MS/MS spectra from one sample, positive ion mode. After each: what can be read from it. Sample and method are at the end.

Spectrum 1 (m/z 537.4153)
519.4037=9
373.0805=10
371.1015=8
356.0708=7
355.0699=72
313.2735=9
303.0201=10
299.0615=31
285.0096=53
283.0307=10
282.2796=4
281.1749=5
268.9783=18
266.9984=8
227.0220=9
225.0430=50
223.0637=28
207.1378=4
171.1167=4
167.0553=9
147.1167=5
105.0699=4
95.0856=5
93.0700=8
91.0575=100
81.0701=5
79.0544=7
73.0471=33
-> Small ions: 147.1167 C11H15+, 93.0700 C7H9+, 81.0701 C6H9+, 79.0544 C6H7+. Formula: undetermined. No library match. Observed at 11.9 min.

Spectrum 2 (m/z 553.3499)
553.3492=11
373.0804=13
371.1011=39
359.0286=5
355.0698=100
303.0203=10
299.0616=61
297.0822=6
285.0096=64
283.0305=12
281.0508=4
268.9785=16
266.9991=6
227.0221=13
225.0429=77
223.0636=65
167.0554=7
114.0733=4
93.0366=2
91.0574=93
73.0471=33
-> Reads as siloxane background ion. (p = 0.95). Observed at 11.9 min.

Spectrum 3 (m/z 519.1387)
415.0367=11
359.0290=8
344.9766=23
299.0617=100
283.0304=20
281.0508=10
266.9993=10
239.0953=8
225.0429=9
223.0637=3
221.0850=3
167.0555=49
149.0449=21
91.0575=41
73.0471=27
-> Reads as siloxane background ion. (p = 0.95). Observed at 11.9 min.

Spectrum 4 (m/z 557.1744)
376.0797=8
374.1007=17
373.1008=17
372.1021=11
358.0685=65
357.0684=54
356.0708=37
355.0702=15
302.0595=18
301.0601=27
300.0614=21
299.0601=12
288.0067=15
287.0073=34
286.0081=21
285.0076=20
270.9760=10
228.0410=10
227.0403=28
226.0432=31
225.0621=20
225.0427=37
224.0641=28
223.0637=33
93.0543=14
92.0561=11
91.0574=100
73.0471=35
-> Small ions: 93.0543 C3H9O3+. Formula: undetermined. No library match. Observed at 11.9 min.

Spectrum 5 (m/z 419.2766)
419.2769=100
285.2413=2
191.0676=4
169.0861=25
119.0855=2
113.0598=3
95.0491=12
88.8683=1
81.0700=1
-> Small ions: 169.0861 C9H13O3+, 119.0855 C9H11+, 113.0598 C6H9O2+, 95.0491 C6H7O+. Formula: undetermined. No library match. Observed at 12.0 min.

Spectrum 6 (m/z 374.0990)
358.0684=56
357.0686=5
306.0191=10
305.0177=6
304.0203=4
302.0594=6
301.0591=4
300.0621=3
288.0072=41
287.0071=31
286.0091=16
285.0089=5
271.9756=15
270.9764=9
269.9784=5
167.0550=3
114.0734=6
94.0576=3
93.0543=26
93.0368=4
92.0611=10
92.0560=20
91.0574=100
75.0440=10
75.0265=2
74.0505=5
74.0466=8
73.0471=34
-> Small ions: 93.0543 C3H9O3+, 75.0440 C3H7O2+. Ranked ion formulas (unconfirmed): C18H20N3O2S2+ (36% of fragment height). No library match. Observed at 12.0 min.

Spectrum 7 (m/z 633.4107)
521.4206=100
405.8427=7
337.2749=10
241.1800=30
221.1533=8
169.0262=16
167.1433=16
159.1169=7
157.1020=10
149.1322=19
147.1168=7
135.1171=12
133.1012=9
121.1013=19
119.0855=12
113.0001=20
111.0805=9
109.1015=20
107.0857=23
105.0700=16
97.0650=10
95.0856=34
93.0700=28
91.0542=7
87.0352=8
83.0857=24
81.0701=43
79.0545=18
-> A weak lead: PA 30:2;O, C33H61O9P, [M+H]+. (p = 0.64). Observed at 12.1 min.
Peaks: 79.0545: C6H7+; 81.0701: C6H9+; 83.0857: C6H11+; 91.0542: C7H7+; 93.0700: C7H9+; 95.0856: C7H11+; 97.0650: C6H9O+; 105.0700: C8H9+; 107.0857: C8H11+; 109.1015: C8H13+; 111.0805: C7H11O+; 113.0001: CH6O4P+; 119.0855: C9H11+; 133.1012: C10H13+; 135.1171: C10H15+; 147.1168: C11H15+; 149.1322: C11H17+; 157.1020: C12H13+; 159.1169: C12H15+; 167.1433: C11H19O+; 169.0262: C4H10O5P+; 221.1533: C14H21O2+; 241.1800: C14H25O3+; 337.2749: C21H37O3+; 521.4206: C32H57O5+

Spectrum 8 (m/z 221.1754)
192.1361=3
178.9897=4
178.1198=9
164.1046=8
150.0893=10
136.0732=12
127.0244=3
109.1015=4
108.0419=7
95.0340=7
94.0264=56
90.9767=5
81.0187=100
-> Ranked ion formulas (unconfirmed): C11H25O4+ (80% of fragment height). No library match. Observed at 12.1 min.

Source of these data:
Listed for the study as a whole: Homo sapiens, Solanum lycopersicum
MS platform: Q Exactive
Sample metadata: group: mixture percent fecal 1_fecal 2_tomato_serum: 0_0_75_25; material: mixture of extracts; method: C18-polar chromatography, positive mode, Q Exactive; extract: 70/30 methanol/water, SPE
Dataset: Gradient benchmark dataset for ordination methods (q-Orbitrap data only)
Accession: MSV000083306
